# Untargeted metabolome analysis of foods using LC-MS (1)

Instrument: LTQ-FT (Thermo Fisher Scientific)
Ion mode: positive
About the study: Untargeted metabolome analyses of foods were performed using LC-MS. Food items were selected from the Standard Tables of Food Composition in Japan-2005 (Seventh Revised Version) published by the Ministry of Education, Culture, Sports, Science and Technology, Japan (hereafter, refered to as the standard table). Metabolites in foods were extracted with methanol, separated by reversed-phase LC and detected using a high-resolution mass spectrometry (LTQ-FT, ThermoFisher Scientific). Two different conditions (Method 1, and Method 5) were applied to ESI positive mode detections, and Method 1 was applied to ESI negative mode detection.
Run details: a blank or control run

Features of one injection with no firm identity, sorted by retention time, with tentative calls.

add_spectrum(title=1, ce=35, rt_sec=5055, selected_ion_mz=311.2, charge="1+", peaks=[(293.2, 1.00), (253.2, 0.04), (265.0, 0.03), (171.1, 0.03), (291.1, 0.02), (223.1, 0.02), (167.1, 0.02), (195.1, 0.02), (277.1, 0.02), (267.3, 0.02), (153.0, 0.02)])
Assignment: Best ion formula, uncertain: C18H31O4+. This spectrum alone may not be enough to confirm it.

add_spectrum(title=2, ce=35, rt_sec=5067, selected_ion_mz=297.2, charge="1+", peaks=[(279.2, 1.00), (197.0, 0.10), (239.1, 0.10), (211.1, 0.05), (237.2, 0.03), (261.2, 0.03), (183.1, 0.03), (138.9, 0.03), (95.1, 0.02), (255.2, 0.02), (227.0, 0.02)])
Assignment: Best ion formula, uncertain: C18H33O3+. This scan alone may not settle the call.

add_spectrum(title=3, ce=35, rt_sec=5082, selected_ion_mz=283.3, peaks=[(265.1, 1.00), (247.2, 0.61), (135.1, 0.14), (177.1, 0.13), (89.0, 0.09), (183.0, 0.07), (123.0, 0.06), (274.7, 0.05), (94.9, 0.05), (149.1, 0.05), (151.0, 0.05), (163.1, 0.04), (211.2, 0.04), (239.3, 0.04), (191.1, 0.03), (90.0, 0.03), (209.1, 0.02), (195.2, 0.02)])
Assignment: Best ion formula, uncertain: C18H35O2+. This scan alone may not settle the call.

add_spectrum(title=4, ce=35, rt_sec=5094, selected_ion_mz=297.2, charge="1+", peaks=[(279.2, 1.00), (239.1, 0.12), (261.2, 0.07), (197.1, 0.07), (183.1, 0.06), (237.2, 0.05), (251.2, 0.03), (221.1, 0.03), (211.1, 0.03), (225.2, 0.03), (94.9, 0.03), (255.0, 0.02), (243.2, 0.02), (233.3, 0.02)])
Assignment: Best ion formula, uncertain: C18H33O3+. This scan alone may not settle the call.

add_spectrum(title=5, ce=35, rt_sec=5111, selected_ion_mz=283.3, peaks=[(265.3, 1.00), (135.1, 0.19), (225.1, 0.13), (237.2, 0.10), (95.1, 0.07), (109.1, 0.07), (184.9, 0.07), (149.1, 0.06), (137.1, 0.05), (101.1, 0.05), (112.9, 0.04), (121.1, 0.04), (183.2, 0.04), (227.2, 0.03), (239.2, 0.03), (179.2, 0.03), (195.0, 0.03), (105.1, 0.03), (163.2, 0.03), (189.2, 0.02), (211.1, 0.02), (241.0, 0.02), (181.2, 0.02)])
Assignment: Best ion formula, uncertain: C18H35O2+. This scan alone may not settle the call.

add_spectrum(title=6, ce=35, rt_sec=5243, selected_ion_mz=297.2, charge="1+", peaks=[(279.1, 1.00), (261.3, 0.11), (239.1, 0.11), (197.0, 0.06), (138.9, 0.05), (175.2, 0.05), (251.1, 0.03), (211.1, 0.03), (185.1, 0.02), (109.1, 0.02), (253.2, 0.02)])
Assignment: Best ion formula, uncertain: C18H33O3+. This scan alone may not settle the call.

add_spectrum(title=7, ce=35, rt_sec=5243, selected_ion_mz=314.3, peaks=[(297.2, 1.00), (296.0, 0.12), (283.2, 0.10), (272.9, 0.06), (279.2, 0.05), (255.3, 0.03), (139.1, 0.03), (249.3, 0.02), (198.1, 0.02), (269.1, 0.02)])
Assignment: Best ion formula, uncertain: C18H36NO3+. Another ion of the same compound would help confirm this.

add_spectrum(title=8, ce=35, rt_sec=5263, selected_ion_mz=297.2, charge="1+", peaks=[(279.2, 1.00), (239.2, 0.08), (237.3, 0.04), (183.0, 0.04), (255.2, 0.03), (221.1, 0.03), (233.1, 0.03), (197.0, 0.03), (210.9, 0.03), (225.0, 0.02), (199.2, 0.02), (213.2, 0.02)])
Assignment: Best ion formula, uncertain: C18H33O3+. This scan alone may not settle the call.

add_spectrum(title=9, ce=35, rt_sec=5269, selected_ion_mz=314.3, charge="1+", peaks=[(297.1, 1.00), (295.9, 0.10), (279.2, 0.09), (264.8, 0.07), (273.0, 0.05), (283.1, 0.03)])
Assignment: Best ion formula, uncertain: C18H36NO3+. Another ion of the same compound would help confirm this.

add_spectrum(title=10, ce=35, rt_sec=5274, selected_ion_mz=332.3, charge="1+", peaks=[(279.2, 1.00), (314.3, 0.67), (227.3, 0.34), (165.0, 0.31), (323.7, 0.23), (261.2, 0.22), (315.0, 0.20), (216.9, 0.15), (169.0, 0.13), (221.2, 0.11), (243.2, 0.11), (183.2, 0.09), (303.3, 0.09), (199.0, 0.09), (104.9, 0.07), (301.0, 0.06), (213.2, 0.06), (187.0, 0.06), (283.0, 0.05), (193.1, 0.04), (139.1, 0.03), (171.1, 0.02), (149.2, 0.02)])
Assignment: Best ion formula, uncertain: C18H38NO4+. This spectrum alone may not be enough to confirm it.

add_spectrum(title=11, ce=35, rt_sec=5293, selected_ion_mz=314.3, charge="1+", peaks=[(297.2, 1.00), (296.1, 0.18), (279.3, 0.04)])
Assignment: Best ion formula, uncertain: C18H36NO3+.

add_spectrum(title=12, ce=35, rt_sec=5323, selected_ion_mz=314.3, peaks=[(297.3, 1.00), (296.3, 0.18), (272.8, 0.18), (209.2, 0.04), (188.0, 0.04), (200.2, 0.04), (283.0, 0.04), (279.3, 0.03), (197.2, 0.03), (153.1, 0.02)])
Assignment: Best ion formula, uncertain: C18H36NO3+.

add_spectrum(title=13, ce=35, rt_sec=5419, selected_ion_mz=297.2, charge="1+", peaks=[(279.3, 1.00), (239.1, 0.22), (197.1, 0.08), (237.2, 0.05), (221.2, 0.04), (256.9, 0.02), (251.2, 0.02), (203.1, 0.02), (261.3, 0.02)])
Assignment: Ion formula C18H33O3+; adduct and structure open. This scan alone may not settle the call.

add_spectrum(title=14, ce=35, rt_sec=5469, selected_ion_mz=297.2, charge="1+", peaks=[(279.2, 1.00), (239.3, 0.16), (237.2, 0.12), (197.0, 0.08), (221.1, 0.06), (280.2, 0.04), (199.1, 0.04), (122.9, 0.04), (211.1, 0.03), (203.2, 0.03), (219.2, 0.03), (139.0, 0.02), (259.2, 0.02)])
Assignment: Ion formula C18H33O3+; adduct and structure open. This scan alone may not settle the call.

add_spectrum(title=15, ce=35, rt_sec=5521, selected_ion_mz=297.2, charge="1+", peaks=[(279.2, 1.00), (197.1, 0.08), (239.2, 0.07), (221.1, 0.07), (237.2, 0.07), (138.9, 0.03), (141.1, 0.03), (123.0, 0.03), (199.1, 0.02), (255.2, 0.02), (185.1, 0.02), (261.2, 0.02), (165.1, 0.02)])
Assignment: Best ion formula, uncertain: C18H33O3+. This scan alone may not settle the call.

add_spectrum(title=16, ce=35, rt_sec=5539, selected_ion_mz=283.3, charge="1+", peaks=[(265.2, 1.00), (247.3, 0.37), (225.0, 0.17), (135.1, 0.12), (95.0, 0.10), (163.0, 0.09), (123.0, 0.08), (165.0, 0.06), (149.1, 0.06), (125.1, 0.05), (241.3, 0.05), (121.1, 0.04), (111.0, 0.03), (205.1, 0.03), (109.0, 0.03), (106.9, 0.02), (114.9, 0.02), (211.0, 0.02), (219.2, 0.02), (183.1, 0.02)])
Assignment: Best ion formula, uncertain: C18H35O2+. This scan alone may not settle the call.

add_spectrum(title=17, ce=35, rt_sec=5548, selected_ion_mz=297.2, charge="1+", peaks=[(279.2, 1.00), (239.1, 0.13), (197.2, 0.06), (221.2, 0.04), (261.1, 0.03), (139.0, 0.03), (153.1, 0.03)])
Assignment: Best ion formula, uncertain: C18H33O3+. This scan alone may not settle the call.

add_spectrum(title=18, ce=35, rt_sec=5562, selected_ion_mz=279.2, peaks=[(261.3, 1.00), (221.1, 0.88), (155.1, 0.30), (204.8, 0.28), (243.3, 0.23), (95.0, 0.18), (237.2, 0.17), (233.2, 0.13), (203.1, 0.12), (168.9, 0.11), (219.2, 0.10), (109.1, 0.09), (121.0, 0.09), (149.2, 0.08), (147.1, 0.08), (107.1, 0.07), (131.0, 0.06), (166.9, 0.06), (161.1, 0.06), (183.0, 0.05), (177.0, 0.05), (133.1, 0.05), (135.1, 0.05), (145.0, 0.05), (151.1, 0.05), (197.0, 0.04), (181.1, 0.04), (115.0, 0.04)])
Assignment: Best ion formula, uncertain: C18H31O2+. Another ion of the same compound would help confirm this.

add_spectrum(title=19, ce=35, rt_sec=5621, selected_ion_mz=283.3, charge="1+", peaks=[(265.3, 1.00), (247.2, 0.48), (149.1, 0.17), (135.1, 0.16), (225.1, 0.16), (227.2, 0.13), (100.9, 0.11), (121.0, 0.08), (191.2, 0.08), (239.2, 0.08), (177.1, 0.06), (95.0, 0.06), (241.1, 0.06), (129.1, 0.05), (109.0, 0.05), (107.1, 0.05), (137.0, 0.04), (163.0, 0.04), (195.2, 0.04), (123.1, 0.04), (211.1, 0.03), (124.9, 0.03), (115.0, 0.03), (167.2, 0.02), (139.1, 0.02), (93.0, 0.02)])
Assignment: Best ion formula, uncertain: C18H35O2+. This spectrum alone may not be enough to confirm it.
